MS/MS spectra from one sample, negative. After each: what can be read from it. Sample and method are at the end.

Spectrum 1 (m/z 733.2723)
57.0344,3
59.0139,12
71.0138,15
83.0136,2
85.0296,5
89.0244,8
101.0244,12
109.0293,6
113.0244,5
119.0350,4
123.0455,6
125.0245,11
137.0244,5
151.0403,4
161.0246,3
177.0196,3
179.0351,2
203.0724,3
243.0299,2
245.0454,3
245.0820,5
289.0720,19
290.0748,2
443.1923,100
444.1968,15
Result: Ion formula probably C36H45O16-. Confidence 0.58. CE 27.5.
Peak assignments: 59.0139 C2H3O2-; 71.0138 C3H3O2-; 85.0296 C4H5O2-; 89.0244 C3H5O3-; 101.0244 C4H5O3-; 109.0293 C6H5O2-; 113.0244 C5H5O3-; 119.0350 C4H7O4-; 123.0455 C7H7O2-; 125.0245 C6H5O3-; 137.0244 C7H5O3-; 245.0820 C14H13O4-; 289.0720 C15H13O6-; 443.1923 C21H31O10-

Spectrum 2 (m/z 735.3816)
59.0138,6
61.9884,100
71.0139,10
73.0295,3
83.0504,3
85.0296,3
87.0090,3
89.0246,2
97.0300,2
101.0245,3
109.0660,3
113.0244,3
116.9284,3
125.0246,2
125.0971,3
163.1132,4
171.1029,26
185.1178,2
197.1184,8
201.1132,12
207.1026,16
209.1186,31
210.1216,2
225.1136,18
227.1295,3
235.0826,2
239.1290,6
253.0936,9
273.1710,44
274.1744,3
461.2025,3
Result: Candidate ion formulas, none certain: C48H51N2O5- (93% of fragment height); C36H55N4O12- (97% of fragment height). If C48H51N2O5-: fragments: 273.1710 C14H25O5-, 239.1290 C13H19O4-, 225.1136 C12H17O4-, 209.1186 C12H17O3-, 207.1026 C12H15O3-, 201.1132 C10H17O4-, 197.1184 C11H17O3-, 171.1029 C9H15O3-, 71.0139 C3H3O2-, 59.0138 C2H3O2-. CE 27.5.

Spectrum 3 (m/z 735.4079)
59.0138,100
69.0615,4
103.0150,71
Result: Small ions: 59.0138 C2H3O2-. Candidate ion formulas, none certain: C38H59N2O12- (86% of fragment height). CE 27.5.

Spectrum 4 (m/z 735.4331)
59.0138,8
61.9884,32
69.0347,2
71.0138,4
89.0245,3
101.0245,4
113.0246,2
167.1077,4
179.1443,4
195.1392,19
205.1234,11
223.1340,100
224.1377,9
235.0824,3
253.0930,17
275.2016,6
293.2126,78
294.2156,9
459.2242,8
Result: Ion formula probably C40H63O12-. Confidence 0.51. CE 27.5.
Peak assignments: 59.0138 C2H3O2-; 71.0138 C3H3O2-; 167.1077 C10H15O2-; 179.1443 C12H19O-; 195.1392 C12H19O2-; 205.1234 C13H17O2-; 223.1340 C13H19O3-; 253.0930 C9H17O8-; 275.2016 C18H27O2-; 293.2126 C18H29O3-; 459.2242 C22H35O10-

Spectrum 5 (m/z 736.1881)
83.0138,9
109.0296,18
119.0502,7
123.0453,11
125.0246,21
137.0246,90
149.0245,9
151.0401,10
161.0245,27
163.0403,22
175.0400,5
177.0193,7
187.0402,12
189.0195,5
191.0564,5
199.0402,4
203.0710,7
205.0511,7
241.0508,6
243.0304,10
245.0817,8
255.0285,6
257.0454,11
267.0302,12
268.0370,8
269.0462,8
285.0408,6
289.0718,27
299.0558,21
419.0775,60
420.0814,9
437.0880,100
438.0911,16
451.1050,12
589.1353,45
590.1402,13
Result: Small ions: 125.0246 C6H5O3-, 123.0453 C7H7O2-, 109.0296 C6H5O2-, 83.0138 C4H3O2-. CE 27.5.

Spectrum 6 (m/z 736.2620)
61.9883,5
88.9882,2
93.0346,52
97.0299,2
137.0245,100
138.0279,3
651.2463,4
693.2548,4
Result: Ion formula probably C38H42NO14-. Confidence 0.73. CE 27.5.
Peak assignments: 93.0346 C6H5O-; 137.0245 C7H5O3-

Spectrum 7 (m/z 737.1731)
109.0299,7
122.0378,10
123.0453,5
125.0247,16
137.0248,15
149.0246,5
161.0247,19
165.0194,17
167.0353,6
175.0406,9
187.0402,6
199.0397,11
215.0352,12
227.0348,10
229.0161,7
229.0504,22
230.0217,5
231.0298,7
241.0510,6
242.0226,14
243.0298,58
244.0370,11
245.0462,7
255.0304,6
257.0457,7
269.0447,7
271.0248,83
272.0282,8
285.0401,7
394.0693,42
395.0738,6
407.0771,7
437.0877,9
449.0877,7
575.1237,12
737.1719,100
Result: Ion formula probably C36H33O17-. Confidence 0.84. CE 27.5.
Peak assignments: 109.0299 C6H5O2-; 122.0378 C7H6O2-•; 123.0453 C7H7O2-; 125.0247 C6H5O3-; 137.0248 C7H5O3-; 149.0246 C8H5O3-; 161.0247 C9H5O3-; 165.0194 C8H5O4-; 167.0353 C8H7O4-; 175.0406 C10H7O3-; 187.0402 C11H7O3-; 199.0397 C12H7O3-; 215.0352 C12H7O4-; 227.0348 C13H7O4-; 229.0504 C13H9O4-; 231.0298 C12H7O5-; 241.0510 C14H9O4-; 243.0298 C13H7O5-; 245.0462 C13H9O5-; 257.0457 C14H9O5-; 285.0401 C15H9O6-; 394.0693 C21H14O8-•; 407.0771 C22H15O8-; 437.0877 C23H17O9-; 449.0877 C24H17O9-; 737.1719 C36H33O17- (precursor)

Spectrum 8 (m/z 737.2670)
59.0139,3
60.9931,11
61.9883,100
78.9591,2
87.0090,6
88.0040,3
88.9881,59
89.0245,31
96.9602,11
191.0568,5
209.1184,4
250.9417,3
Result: Small ions: 89.0245 C3H5O3-, 87.0090 C3H3O3-. Possible markers: 89.0245 (lactate). CE 27.5.

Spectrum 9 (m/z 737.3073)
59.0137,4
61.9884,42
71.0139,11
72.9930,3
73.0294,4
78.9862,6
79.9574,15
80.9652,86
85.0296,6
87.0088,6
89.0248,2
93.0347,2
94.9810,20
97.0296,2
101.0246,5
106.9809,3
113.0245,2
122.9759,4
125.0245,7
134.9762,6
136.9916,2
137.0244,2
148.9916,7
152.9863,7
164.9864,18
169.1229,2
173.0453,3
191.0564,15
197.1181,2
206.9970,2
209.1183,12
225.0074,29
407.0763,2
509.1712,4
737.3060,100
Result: Ion formula probably C33H53O16S-. Confidence 0.77. CE 27.5.
Peak assignments: 59.0137 C2H3O2-; 71.0139 C3H3O2-; 73.0294 C3H5O2-; 78.9862 CH3O2S-; 80.9652 HO3S-; 85.0296 C4H5O2-; 87.0088 C3H3O3-; 94.9810 CH3O3S-; 101.0246 C4H5O3-; 122.9759 C2H3O4S-; 125.0245 C6H5O3-; 134.9762 C3H3O4S-; 148.9916 C4H5O4S-; 152.9863 C3H5O5S-; 164.9864 C4H5O5S-; 191.0564 C7H11O6-; 209.1183 C12H17O3-; 225.0074 C6H9O7S-; 509.1712 C21H33O12S-; 737.3060 C33H53O16S- (precursor)

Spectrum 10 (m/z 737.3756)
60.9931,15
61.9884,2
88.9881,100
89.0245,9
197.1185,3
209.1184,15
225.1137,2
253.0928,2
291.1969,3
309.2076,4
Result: Candidate ion formulas, none certain: C38H57O14- (90% of fragment height). If right, neutral C38H58O14, [M-H]-. If C38H57O14-: fragments: 309.2076 C18H29O4-, 209.1184 C12H17O3-, 89.0245 C3H5O3-, 88.9881 C2HO4-, 60.9931 CHO3-. CE 27.5.

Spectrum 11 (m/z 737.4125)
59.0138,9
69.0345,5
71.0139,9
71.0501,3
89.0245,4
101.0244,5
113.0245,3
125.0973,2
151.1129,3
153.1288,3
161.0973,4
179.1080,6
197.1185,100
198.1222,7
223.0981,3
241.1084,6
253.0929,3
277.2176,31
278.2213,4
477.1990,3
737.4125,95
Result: C39H61O13-; most likely C39H62O13 as [M-H]-. No structure assigned. Confidence 0.77. CE 27.5.
Peak assignments: 59.0138 C2H3O2-; 69.0345 C4H5O-; 71.0139 C3H3O2-; 101.0244 C4H5O3-; 179.1080 C11H15O2-; 197.1185 C11H17O3-; 241.1084 C12H17O5-; 277.2176 C18H29O2-; 737.4125 C39H61O13- (precursor)

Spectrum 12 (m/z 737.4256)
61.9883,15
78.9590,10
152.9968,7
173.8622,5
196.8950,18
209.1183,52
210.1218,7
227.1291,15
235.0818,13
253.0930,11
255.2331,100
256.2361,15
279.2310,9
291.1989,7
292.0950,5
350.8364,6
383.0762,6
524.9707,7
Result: Ion formula probably C36H66O13P-. Confidence 0.58. CE 27.5.
Peak assignments: 78.9590 O3P-; 152.9968 C3H6O5P-; 209.1183 C12H17O3-; 227.1291 C12H19O4-; 235.0818 C9H15O7-; 253.0930 C9H17O8-; 255.2331 C16H31O2-; 383.0762 C13H20O11P-

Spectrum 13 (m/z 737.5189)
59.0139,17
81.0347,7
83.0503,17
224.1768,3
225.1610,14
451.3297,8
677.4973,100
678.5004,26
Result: Losses from the precursor: C2H4O2 to 677.4973. Small ions: 83.0503 C5H7O-, 81.0347 C5H5O-, 59.0139 C2H3O2-. CE 27.5.

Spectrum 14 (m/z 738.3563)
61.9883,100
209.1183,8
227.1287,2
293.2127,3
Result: Candidate ion formulas, none certain: C33H56NO17- (94% of fragment height). CE 27.5.

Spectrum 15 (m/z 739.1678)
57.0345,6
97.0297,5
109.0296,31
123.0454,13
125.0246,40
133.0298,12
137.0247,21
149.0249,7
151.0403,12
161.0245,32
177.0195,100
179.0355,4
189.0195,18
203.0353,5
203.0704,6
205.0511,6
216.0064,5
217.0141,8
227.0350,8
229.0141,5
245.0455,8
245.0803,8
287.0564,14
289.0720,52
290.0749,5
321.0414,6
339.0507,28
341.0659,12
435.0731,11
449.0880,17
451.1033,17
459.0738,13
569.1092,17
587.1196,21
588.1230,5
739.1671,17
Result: [M-H]- of C39H32O15, probably cinchonain IIa, O=C1CC(c2ccc(O)c(O)c2)c2c(cc(O)c3c2OC(c2ccc(O)c(O)c2)C(O)C3c2c(O)cc(O)c3c2OC(c2ccc(O)c(O)c2)C(O)C3)O1. Confidence 0.72. CE 27.5.
Candidates for C39H32O15 [M-H]-, with the chance of each: cinchonain IIa, O=C1CC(c2ccc(O)c(O)c2)c2c(cc(O)c3c2OC(c2ccc(O)c(O)c2)C(O)C3c2c(O)cc(O)c3c2OC(c2ccc(O)c(O)c2)C(O)C3)O1: 72%; something else: 28%
Peak assignments: 57.0345 C3H5O-; 97.0297 C5H5O2-; 109.0296 C6H5O2- (*c1ccc(O)c(O)c1); 123.0454 C7H7O2-; 125.0246 C6H5O3-; 133.0298 C8H5O2-; 137.0247 C7H5O3-; 149.0249 C8H5O3-; 151.0403 C8H7O3-; 161.0245 C9H5O3-; 177.0195 C9H5O4-; 179.0355 C9H7O4-; 203.0353 C11H7O4-; 205.0511 C11H9O4-; 227.0350 C13H7O4-; 245.0455 C13H9O5-; 287.0564 C15H11O6- (*c1c(O)cc(O)c2c1OC(c1ccc(O)c(O)c1)C(O)C2); 289.0720 C15H13O6- (*c1c(O)cc(O)c2c1OC(c1ccc(O)c(O)c1)C(O)C2); 339.0507 C18H11O7-; 435.0731 C23H15O9-; 449.0880 C24H17O9-; 451.1033 C24H19O9-; 459.0738 C25H15O9-; 569.1092 C31H21O11- (loss of C8H10O4); 587.1196 C31H23O12- (loss of C8H8O3); 739.1671 C39H31O15- (precursor)

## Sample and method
Organism listed for the study: Schisandra chinensis
Instrument: Q Exactive
Study: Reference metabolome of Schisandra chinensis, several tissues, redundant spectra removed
